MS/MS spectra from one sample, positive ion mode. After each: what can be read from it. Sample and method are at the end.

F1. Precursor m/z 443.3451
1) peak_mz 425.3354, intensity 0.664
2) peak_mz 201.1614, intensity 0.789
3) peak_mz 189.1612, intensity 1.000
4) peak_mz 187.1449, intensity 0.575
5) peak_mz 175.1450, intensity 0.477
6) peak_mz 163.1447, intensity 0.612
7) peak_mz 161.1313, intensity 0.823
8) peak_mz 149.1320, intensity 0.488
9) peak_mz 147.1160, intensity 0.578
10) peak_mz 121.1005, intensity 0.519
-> Losses from the precursor: H2O to 425.3354. Fragments with one fitting formula: 163.1447 C7H19N2O2+, 149.1320 C11H17+, 121.1005 C9H13+. It comes off at 7.5 min.

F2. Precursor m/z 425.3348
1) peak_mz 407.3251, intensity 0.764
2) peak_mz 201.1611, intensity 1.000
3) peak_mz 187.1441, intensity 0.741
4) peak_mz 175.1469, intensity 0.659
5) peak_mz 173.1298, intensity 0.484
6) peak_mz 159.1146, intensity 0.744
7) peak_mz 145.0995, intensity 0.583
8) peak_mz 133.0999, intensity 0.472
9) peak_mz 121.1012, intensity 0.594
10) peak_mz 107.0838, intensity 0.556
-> Losses from the precursor: H2O to 407.3251. Fragments with one fitting formula: 121.1012 C9H13+. It comes off at 7.5 min.

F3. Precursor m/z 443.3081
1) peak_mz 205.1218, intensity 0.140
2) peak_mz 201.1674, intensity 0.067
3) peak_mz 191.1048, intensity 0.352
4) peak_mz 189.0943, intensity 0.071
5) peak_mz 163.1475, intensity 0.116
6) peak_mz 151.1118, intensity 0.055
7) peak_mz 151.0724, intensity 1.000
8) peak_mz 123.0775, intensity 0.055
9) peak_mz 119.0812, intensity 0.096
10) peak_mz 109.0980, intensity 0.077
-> Fragments with one fitting formula: 163.1475 C12H19+, 151.1118 C10H15O+, 119.0812 C4H11N2O2+. It comes off at 7.7 min.

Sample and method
Organism or sample type: Mus musculus
Acquired on: impact
Study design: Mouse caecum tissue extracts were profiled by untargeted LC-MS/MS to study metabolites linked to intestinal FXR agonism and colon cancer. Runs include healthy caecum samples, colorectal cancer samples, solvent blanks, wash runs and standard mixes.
Sample: health: healthy; method: C18 RP-UHPLC, Bruker Maxis Impact, positive ESI; material: caecum tissue; extract: methanol-water (1:1)
Project: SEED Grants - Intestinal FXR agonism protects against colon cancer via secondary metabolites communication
